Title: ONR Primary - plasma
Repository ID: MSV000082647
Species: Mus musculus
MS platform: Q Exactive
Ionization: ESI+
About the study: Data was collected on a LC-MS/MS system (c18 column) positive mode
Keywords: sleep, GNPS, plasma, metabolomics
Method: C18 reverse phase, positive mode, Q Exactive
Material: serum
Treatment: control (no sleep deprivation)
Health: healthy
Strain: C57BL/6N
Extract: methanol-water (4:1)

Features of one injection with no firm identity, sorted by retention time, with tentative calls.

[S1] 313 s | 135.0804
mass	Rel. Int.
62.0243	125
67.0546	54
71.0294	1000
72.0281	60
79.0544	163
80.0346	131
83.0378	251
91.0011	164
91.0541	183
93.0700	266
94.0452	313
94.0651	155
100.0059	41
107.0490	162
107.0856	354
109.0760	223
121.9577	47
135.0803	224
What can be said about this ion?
Composition C9H11O+; not identified further.

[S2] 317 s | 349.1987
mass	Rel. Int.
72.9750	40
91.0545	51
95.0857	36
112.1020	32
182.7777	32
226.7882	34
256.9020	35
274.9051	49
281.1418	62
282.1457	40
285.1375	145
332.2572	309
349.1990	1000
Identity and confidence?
Low-mass fragments fit 95.0857 C7H11+, 91.0545 C7H7+. No formula scored well. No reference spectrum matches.

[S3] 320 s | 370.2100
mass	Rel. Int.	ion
60.0814	20
81.0701	33
84.9599	45
85.0286	216	C4H5O2+
86.0321	26
179.0341	33
194.1152	30
208.1305	188	C10H19NNaO2+
210.0514	22
220.1307	135	C11H19NNaO2+
221.0443	42
277.2140	28
316.2252	138
334.2348	1000	C18H33NNaO3+ (HCl lost)
335.2397	74
370.2121	374	C18H34ClNNaO3+ (precursor)
What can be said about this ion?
Tentative composition C18H34ClNNaO3+. (p = 0.57)

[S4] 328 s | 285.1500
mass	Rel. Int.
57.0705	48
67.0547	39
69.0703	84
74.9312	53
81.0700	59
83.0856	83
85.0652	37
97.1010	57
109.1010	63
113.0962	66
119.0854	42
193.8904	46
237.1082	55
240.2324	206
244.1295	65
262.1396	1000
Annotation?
Low-mass fragments fit 113.0962 C7H13O+, 109.1010 C8H13+, 97.1010 C7H13+, 83.0856 C6H11+, 81.0700 C6H9+, 69.0703 C5H9+. No formula scored well. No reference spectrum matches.

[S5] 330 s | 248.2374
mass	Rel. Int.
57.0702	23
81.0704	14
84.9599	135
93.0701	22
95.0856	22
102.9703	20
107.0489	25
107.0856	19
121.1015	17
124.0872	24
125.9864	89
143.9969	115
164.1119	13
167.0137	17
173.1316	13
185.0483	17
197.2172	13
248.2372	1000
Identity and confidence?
Tentative composition C17H30N+. This ion alone may not settle the call.

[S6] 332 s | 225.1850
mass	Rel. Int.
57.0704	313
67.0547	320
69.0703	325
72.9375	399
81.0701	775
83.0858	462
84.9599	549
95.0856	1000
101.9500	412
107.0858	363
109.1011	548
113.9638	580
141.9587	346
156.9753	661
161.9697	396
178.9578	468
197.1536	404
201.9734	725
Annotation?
Composition C14H25O2+; not identified further. This ion alone may not settle the call. Much of the strong signal is not assigned to this ion.

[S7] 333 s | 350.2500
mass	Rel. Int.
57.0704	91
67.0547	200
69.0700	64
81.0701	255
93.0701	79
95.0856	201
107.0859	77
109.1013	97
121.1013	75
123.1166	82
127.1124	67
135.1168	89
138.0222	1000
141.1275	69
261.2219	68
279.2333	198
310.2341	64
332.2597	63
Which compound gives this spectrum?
Low-mass fragments fit 141.1275 C9H17O+, 135.1168 C10H15+, 123.1166 C9H15+, 121.1013 C9H13+, 109.1013 C8H13+, 107.0859 C8H11+, 95.0856 C7H11+, 93.0701 C7H9+, 81.0701 C6H9+, 69.0700 C5H9+, 67.0547 C5H7+, 57.0704 C4H9+. No formula scored well. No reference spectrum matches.

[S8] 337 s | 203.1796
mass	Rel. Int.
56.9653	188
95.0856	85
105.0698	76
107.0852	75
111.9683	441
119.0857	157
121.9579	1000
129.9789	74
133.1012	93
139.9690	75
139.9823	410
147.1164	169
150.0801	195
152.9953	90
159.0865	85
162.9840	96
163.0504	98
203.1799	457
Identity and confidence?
Composition C15H23+; not identified further. Much of the strong signal is not assigned to this ion.

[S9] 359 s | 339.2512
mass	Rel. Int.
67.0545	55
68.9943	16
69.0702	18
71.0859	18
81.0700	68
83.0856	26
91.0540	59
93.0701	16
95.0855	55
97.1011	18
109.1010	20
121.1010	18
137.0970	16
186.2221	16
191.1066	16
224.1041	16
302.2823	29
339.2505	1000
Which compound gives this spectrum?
Low-mass fragments fit 121.1010 C9H13+, 109.1010 C8H13+, 97.1011 C7H13+, 95.0855 C7H11+, 93.0701 C7H9+, 91.0540 C7H7+, 83.0856 C6H11+, 81.0700 C6H9+, 71.0859 C5H11+, 69.0702 C5H9+, 67.0545 C5H7+. No formula scored well. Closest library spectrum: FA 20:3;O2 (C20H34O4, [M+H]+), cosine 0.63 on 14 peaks; too weak to name it.

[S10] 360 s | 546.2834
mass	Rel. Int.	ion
60.0449	32
60.0812	33
67.0546	34
86.0965	123	C5H12N+
87.0998	35
88.0394	182	C3H6NO2+
93.0702	39
98.9842	60	H4O4P+
104.1071	46	C5H14NO+
106.0500	113	C3H8NO3+
119.0855	44	C9H11+
124.9996	54	C2H6O4P+
133.1010	34
184.0734	1000	C5H15NO4P+
185.0770	255
186.0777	68
287.2372	32
361.2734	66	C23H37O3+
Identity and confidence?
A weak lead: LPS 20:4, C26H44NO9P, [M+H]+. (p = 0.64)

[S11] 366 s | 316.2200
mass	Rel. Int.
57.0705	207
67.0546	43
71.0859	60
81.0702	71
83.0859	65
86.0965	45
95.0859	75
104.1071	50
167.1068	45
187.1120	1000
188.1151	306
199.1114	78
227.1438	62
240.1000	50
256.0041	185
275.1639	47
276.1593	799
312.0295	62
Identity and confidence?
Low-mass fragments fit 104.1071 C5H14NO+, 95.0859 C7H11+, 83.0859 C6H11+, 81.0702 C6H9+, 71.0859 C5H11+, 57.0705 C4H9+. No formula scored well. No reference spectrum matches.

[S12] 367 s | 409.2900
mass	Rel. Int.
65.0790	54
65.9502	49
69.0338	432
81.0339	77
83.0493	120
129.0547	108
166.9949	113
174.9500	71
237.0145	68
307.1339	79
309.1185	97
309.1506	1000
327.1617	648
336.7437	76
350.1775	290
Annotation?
Low-mass fragments fit 129.0547 C6H9O3+, 83.0493 C5H7O+, 81.0339 C5H5O+, 69.0338 C4H5O+. No formula scored well. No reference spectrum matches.

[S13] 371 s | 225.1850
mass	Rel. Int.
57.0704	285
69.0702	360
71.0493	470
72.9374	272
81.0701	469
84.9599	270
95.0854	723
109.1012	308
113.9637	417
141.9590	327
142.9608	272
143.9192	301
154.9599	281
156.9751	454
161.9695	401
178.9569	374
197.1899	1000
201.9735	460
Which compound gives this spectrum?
Composition C14H25O2+; not identified further. Much of the strong signal is not assigned to this ion.

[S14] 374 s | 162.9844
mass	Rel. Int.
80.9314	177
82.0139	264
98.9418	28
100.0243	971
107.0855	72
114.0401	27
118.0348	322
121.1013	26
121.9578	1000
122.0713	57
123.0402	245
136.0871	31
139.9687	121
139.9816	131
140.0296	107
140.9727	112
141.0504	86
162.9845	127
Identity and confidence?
No formula scored well. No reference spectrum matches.

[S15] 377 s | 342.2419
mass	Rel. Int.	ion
57.0703	97	C4H9+
67.0545	87	C5H7+
69.0700	117	C5H9+
71.0860	124	C5H11+
81.0700	122	C6H9+
83.0857	222	C6H11+
93.0700	64	C7H9+
95.0855	248	C7H11+
97.1012	129	C7H13+
99.0804	218	C6H11O+
109.1012	86	C8H13+
119.0846	82	C9H11+
121.1012	58	C9H13+
153.1278	58	C10H17O+
186.2213	219
213.9477	59
278.9013	66
342.2408	1000	C22H32NO2+ (precursor)
What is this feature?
Tentative composition C22H32NO2+. (p = 0.54)

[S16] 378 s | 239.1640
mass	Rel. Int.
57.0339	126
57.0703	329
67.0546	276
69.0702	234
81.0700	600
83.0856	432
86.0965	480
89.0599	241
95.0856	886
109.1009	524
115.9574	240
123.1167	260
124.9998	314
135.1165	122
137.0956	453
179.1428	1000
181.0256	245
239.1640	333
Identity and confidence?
Precursor loses C2H4O2 to 179.1428. Low-mass fragments fit 135.1165 C10H15+, 123.1167 C9H15+, 109.1009 C8H13+, 95.0856 C7H11+, 89.0599 C4H9O2+, 86.0965 C5H12N+, 83.0856 C6H11+, 81.0700 C6H9+, 69.0702 C5H9+, 67.0546 C5H7+, 57.0703 C4H9+, 57.0339 C3H5O+. No formula scored well. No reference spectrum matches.

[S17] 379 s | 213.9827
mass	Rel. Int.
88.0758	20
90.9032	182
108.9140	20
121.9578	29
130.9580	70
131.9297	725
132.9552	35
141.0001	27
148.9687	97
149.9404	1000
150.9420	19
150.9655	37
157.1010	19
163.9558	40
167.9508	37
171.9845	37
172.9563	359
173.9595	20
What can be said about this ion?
Reads as inorganic or metal-containing ion. (p = 0.80)

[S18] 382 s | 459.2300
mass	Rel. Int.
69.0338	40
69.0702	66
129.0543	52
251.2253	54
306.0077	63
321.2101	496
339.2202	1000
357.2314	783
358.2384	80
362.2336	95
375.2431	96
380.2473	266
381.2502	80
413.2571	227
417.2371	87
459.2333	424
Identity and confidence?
Low-mass fragments fit 129.0543 C6H9O3+, 69.0702 C5H9+. Ranked ion formulas (unconfirmed): C25H35N2O4S+, score 0.18. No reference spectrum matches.

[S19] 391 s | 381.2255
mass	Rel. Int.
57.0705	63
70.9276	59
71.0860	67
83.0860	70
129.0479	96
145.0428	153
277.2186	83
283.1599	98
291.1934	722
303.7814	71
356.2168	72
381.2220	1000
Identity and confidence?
Low-mass fragments fit 83.0860 C6H11+, 71.0860 C5H11+. No formula scored well. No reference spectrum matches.

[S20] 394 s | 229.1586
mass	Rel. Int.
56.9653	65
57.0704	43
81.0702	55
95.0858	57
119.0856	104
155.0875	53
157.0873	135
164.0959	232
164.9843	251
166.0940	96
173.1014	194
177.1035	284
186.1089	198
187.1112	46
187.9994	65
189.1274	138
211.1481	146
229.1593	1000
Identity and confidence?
Tentative composition C16H21O+. A better scan would help confirm this.

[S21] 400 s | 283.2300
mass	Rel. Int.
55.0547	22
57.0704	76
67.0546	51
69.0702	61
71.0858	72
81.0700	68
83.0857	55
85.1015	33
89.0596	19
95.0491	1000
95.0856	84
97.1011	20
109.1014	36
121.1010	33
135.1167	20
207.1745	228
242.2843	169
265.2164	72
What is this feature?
Low-mass fragments fit 83.0857 C6H11+, 81.0700 C6H9+, 71.0858 C5H11+, 69.0702 C5H9+, 67.0546 C5H7+, 57.0704 C4H9+. No formula scored well. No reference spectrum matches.

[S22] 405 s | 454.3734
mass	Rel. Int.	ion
57.0704	233	C4H9+
59.0496	121	C3H7O+
71.0859	244	C5H11+
73.0651	46	C4H9O+
84.0059	19
85.1013	182	C6H13+
89.0598	1000	C4H9O2+
99.1166	27
117.0910	28
133.0859	444	C6H13O3+
157.9781	19
177.1123	117	C8H17O4+
185.1547	17
243.2329	45	C15H31O2+
283.1748	73	C12H27O7+
358.0912	20
401.9540	23
437.3477	84	C23H49O7+ (NH3 lost)
What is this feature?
Tentatively CCCCCCCCCCCOCCOCCOCCOCCOCCOCCO or a related isomer (C23H48O7, [M+NH4]+). Class: Organooxygen compounds. (p = 0.67).
Candidates for C23H48O7 [M+NH4]+, with the chance of each: CCCCCCCCCCCOCCOCCOCCOCCOCCOCCO: 0.67 | none of these: 0.33

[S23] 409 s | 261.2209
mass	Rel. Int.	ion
57.0703	63	C4H9+
81.0701	93	C6H9+
83.0856	65	C6H11+
93.0697	70	C7H9+
95.0855	103	C7H11+
107.0856	203	C8H11+
119.0857	67	C9H11+
121.0648	201	C8H9O+
121.1011	104	C9H13+
131.0856	58	C10H11+
133.1007	57	C10H13+
135.1163	57	C10H15+
145.1011	70	C11H13+
147.1167	87	C11H15+
196.9738	219
219.9906	177
243.2107	188	C18H27+ (H2O lost)
261.2210	1000	C18H29O+ (precursor)
What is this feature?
Composition C18H29O+; not identified further. (p = 1.00)

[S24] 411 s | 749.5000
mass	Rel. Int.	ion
59.0497	75	C3H7O+
71.0859	281	C5H11+
85.1012	112	C6H13+
87.0442	283	C4H7O2+
89.0598	1000	C4H9O2+
121.0646	72	C8H9O+
131.0692	69
132.9433	66
133.0856	496	C6H13O3+
147.0802	74	C10H11O+
162.9510	68
177.1124	76	C8H17O4+
247.2064	76	C17H27O+
261.8018	66
285.3566	68
355.3898	70
514.2108	68
591.1759	74
Identity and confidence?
[M+H]+ of C39H72O13; best candidate, uncertain: CCCCCCCCCc1ccc(OCCOCCOCCOCCOCCOCCOCCOCCOCCOCCOCCOCCO)cc1. (p = 0.61).
Candidates for C39H72O13 [M+H]+, with the chance of each: CCCCCCCCCc1ccc(OCCOCCOCCOCCOCCOCCOCCOCCOCCOCCOCCOCCO)cc1: 0.61 | none of these: 0.39

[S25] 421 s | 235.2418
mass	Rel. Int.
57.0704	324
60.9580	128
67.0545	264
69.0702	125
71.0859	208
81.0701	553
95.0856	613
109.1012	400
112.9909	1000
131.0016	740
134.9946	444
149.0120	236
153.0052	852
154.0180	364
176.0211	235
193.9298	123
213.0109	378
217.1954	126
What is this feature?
Composition C17H31+; not identified further. A better scan would help confirm this. Much of the strong signal is not assigned to this ion.
